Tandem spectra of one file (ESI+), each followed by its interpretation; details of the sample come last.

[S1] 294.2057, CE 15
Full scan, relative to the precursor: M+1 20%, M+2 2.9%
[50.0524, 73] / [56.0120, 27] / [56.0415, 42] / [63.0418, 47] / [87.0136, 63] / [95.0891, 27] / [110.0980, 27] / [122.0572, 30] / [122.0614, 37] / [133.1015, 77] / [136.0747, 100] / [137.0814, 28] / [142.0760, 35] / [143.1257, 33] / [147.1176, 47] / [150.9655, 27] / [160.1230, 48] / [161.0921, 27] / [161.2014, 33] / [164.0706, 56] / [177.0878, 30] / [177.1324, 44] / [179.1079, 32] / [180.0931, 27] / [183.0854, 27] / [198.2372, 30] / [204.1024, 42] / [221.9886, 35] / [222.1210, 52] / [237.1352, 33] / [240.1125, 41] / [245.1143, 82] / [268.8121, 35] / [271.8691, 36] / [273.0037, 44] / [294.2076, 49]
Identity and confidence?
Best ion formula, uncertain: C17H28NO3+. Much of the strong signal is not assigned to this ion. Retention 28.9 min.

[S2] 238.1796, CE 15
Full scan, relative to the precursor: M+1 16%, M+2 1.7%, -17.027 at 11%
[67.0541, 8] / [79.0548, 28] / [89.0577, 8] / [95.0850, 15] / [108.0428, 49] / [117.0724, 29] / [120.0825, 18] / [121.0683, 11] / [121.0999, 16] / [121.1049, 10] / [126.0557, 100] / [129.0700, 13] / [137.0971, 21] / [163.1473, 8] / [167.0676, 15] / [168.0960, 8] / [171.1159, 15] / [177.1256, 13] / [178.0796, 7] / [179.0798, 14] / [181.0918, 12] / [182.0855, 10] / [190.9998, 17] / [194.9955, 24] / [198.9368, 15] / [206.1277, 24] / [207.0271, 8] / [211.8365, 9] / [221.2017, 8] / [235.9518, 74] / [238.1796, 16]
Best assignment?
Best ion formula, uncertain: C14H24NO2+. Confidence 0.54. Retention 28.9 min.
Peak formulas, by exact mass: 67.0541 C5H7+ | 79.0548 C6H7+ | 95.0850 C7H11+ | 108.0428 C6H6NO+ | 121.0999 C9H13+ | 126.0557 C6H8NO2+ | 129.0700 C10H9+ | 137.0971 C9H13O+ | 163.1473 C12H19+ loss of C2H5NO2 | 171.1159 C13H15+ loss of CH9NO2 | 177.1256 C12H17O+ loss of C2H7NO | 238.1796 C14H24NO2+ (precursor)

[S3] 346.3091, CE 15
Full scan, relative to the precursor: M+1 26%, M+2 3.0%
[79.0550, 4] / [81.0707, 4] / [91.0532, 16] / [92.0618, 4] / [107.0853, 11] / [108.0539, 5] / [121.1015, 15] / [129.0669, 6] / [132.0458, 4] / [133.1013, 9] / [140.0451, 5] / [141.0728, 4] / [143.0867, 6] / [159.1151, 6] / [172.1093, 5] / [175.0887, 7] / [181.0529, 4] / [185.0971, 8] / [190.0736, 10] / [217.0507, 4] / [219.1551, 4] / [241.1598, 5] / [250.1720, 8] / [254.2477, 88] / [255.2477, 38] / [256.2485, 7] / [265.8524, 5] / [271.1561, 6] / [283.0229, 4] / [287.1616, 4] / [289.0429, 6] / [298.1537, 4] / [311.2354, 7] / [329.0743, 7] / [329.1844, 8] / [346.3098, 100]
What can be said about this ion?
Best ion formula, uncertain: C23H40NO+. Confidence 0.66. Retention 28.9 min.
Peak formulas, by exact mass: 79.0550 C6H7+ | 81.0707 C6H9+ | 91.0532 C7H7+ | 107.0853 C8H11+ | 121.1015 C9H13+ | 133.1013 C10H13+ | 143.0867 C11H11+ | 159.1151 C12H15+ | 172.1093 C12H14N+ | 254.2477 C16H32NO+ loss of C7H8 | 346.3098 C23H40NO+ (precursor)

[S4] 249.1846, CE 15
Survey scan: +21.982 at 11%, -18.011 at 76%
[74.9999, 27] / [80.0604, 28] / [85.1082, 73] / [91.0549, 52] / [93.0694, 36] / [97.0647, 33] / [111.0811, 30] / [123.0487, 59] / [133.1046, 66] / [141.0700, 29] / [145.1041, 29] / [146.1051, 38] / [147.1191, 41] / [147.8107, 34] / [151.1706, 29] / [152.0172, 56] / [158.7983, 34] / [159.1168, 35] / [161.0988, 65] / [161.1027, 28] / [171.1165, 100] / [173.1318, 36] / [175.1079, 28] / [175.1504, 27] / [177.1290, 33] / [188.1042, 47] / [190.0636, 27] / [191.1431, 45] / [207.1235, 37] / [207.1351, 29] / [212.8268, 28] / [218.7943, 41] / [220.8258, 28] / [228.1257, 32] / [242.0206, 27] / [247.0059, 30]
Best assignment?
Best ion formula, uncertain: C16H25O2+. Much of the strong signal is not assigned to this ion. Retention 29.0 min.

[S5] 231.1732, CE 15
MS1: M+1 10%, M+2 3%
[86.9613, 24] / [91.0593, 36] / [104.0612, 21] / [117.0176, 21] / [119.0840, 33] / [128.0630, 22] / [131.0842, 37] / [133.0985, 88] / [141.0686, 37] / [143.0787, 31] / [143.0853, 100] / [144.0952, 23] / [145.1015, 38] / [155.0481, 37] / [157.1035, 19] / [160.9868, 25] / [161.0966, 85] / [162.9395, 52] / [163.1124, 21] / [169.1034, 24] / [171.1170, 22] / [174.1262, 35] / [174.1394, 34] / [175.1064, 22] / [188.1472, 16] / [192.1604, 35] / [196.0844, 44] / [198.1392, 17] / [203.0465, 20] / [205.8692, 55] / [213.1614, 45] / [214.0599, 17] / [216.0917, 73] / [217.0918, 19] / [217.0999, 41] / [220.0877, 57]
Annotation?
Best ion formula, uncertain: C16H23O+. Another ion of the same compound would help confirm this. Much of the strong signal is not assigned to this ion. Retention 29.0 min.

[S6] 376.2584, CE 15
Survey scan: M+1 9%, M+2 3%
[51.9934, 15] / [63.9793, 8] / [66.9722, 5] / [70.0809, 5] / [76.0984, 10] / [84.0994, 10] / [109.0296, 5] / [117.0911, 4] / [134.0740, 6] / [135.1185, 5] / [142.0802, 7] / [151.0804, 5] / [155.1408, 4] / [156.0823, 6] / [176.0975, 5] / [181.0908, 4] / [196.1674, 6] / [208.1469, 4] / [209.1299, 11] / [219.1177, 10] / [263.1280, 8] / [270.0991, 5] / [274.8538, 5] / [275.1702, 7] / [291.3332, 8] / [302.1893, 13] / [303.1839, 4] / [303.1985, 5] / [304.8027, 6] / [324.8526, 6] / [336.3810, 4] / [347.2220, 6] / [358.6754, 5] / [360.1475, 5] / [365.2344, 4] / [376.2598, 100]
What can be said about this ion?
The ion is C21H34N3O3+. A better scan would help confirm this. Retention 29.0 min.

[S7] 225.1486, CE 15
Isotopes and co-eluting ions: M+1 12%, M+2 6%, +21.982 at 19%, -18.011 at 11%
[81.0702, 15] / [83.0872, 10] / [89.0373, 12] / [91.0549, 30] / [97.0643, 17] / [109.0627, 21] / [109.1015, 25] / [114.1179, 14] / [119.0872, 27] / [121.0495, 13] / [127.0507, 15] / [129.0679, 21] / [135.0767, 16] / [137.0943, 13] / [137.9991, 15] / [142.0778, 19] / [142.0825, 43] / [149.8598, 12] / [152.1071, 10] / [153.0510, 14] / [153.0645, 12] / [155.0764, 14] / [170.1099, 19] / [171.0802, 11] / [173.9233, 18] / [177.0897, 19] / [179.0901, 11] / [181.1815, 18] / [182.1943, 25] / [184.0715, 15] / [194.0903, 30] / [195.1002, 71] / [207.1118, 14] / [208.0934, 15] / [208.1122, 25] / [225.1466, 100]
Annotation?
Best ion formula, uncertain: C13H21O3+. Retention 29.0 min.

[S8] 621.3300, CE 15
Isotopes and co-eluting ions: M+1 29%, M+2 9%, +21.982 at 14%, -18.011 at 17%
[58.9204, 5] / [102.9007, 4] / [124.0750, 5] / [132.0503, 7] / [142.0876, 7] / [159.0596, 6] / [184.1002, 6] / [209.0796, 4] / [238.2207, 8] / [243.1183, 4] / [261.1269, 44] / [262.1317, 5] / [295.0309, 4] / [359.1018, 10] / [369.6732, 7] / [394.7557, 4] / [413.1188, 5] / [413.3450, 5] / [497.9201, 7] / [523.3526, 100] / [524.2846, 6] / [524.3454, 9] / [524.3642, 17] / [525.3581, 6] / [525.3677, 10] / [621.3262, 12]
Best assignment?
[M+H]+ of C29H53N2O8PS; a weak lead is CCCCCC=CCC=CCCCCCCCC(=O)SCCNC(=O)CCNC(=O)C(O)C(C)(C)COP(=O)(O)O or something close to it. Confidence 0.67. Retention 29.0 min.
Peak formulas, by exact mass: 124.0750 C7H10NO+ | 159.0596 C6H11N2OS+ | 209.0796 C11H13O4+ | 413.3450 C25H49O2S+ | 523.3526 C29H51N2O4S+ loss of H3PO4 | 524.3454 C29H51NO5P+ loss of H3NO3S | 621.3262 C29H54N2O8PS+ (precursor)
Ranked candidates for C29H53N2O8PS [M+H]+: CCCCCC=CCC=CCCCCCCCC(=O)SCCNC(=O)CCNC(=O)C(O)C(C)(C)COP(=O)(O)O 0.67 | something else 0.33

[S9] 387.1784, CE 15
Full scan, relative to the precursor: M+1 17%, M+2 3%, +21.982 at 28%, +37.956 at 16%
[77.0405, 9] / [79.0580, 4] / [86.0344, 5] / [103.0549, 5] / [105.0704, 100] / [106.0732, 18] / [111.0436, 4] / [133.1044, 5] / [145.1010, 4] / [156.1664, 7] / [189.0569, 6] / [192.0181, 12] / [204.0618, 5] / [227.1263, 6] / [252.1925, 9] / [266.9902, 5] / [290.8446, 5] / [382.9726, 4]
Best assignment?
C22H27O6+; most likely C22H26O6 as [M+H]+. No structure assigned. A better scan would help confirm this. Confidence 0.77. Retention 29.0 min.
Peak formulas, by exact mass: 103.0549 C8H7+ | 105.0704 C8H9+ | 111.0436 C6H7O2+ | 145.1010 C11H13+ | 227.1263 C12H19O4+
Ranked candidates for C22H26O6 [M+H]+: Cc1ccc(C2OC3COC(c4ccc(C)cc4)OC3C(C(O)CO)O2)cc1 0.42 | Cc1ccccc1C1OC2COC(c3ccccc3C)OC2C(C(O)CO)O1 0.06 | Cc1ccc(C2OCC(C3OC(c4ccc(C)cc4)OC3C(O)CO)O2)cc1 0.03 | Cc1ccc(C2OCC(C(O)C(O)C3COC(c4ccc(C)cc4)O3)O2)cc1 0.03 | something else 0.46

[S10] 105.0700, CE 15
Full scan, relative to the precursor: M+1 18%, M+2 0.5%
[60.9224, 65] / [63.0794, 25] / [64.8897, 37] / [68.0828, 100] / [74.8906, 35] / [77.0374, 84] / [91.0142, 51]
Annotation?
The ion is C8H9+. May be an in-source fragment. Much of the strong signal is not assigned to this ion. Retention 29.0 min.

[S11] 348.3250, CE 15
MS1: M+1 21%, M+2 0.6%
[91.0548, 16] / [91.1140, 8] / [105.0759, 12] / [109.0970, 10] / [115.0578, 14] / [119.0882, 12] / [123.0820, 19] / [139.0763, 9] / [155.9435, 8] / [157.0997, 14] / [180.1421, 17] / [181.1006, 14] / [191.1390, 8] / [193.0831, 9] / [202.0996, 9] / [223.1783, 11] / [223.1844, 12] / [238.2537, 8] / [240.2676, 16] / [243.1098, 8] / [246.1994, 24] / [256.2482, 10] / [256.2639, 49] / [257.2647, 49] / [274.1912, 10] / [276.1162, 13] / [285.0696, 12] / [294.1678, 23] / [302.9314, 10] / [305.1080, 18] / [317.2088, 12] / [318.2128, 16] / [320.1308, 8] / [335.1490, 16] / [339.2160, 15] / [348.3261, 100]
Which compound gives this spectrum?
Best ion formula, uncertain: C23H42NO+. This spectrum alone may not be enough to confirm it. Much of the strong signal is not assigned to this ion. Retention 29.0 min.

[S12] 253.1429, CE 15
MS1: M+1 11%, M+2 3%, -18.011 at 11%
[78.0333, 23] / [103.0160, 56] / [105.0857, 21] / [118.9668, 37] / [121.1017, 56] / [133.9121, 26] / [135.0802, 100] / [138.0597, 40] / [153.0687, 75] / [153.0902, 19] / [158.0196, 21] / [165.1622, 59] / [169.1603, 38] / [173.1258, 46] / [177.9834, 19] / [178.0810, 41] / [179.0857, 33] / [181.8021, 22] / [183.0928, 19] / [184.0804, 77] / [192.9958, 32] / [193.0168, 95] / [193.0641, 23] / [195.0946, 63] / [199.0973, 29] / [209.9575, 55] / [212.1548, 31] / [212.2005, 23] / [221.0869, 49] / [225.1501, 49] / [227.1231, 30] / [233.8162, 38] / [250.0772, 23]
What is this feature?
Neutral losses: C5H8O4 to 121.1017. Low-mass fragments fit 121.1017 C9H13+. No confident formula. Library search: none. Retention 29.0 min.

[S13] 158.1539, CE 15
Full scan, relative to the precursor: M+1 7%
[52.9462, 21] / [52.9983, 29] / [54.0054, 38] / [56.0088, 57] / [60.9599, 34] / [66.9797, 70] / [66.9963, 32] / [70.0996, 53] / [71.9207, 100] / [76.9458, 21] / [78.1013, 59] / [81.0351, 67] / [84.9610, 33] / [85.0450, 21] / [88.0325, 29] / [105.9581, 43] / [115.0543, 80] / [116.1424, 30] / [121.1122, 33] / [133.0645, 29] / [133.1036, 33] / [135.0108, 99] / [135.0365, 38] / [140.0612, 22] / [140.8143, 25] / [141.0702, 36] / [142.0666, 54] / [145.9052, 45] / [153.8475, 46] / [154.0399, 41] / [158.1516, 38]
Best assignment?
Best ion formula, uncertain: C9H20NO+. Much of the strong signal is not assigned to this ion. Retention 29.1 min.

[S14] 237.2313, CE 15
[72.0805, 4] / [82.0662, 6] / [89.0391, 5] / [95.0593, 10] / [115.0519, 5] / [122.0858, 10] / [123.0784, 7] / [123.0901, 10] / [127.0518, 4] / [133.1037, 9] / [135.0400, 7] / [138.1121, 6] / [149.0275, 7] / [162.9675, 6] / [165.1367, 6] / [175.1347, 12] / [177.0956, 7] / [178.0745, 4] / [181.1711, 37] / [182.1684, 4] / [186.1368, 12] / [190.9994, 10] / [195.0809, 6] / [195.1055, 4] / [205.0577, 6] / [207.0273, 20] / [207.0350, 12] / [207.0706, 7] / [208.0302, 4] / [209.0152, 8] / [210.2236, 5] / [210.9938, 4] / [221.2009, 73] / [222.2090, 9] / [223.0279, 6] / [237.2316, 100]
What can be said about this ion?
Low-mass fragments fit 82.0662 C5H8N+, 72.0805 C4H10N+. Ranked ion formulas (unconfirmed): C15H29N2+ (35% of fragment height). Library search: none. The spectrum may be mixed. Retention 29.1 min.

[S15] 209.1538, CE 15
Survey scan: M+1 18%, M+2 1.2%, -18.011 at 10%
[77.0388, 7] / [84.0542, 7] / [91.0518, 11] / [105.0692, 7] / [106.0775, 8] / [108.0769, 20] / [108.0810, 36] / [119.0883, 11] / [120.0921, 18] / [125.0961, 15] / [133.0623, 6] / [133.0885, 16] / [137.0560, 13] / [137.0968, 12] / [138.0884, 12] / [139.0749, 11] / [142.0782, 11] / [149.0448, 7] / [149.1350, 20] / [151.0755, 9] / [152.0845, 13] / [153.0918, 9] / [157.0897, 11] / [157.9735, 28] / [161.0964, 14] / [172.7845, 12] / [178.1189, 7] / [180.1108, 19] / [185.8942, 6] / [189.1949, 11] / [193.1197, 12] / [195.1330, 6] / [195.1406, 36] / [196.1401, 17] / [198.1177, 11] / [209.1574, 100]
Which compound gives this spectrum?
Neutral losses: C4H8 to 153.0918. No confident formula. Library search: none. Retention 29.1 min.

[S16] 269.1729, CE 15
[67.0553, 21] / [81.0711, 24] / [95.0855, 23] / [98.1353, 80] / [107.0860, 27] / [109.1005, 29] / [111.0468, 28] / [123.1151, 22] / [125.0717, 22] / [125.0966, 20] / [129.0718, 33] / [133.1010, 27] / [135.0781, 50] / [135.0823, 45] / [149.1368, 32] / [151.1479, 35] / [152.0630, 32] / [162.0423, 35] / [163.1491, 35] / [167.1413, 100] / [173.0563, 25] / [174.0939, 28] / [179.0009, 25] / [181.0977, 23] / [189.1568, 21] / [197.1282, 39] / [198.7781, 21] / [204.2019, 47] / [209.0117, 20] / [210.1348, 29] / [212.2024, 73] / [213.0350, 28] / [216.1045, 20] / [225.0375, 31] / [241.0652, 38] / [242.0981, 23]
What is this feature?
Low-mass fragments fit 163.1491 C12H19+, 107.0860 C8H11+, 81.0711 C6H9+, 67.0553 C5H7+. No confident formula. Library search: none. The spectrum may be mixed. Retention 29.2 min.

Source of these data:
MS platform: Waters SYNAPT G2-S
